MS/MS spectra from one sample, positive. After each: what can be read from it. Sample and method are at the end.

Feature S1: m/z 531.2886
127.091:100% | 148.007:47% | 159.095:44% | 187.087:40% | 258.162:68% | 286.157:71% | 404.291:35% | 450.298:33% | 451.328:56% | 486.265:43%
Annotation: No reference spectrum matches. No confident formula. Precursor loses CH3NO to 486.265. RT 4.4 min.

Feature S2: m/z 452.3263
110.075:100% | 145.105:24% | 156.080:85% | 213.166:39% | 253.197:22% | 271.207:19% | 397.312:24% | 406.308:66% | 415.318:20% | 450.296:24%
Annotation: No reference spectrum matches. No confident formula. RT 4.6 min.

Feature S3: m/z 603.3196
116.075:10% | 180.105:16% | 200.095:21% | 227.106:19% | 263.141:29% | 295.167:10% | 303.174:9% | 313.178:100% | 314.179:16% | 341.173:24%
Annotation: Best ion formula, uncertain: C34H43N4O6+. This scan alone may not settle the call. (p = 0.51). RT 4.6 min.
Fragment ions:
- 200.095 C9H14NO4+
- 227.106 C10H15N2O4+
- 263.141 C14H19N2O3+
- 295.167 C15H23N2O4+
- 313.178 C15H25N2O5+
- 341.173 C16H25N2O6+

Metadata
Source: Mus musculus
MS platform: impact
Run details: infection phase: post; health: healthy; treatment: uninfected control; latitude and longitude as deposited: 32.84 N, 117.26 W; time: day 3 post-infection; extract: 50% methanol; material: feces; method: LC-MS C18 positive ESI, maXis Impact
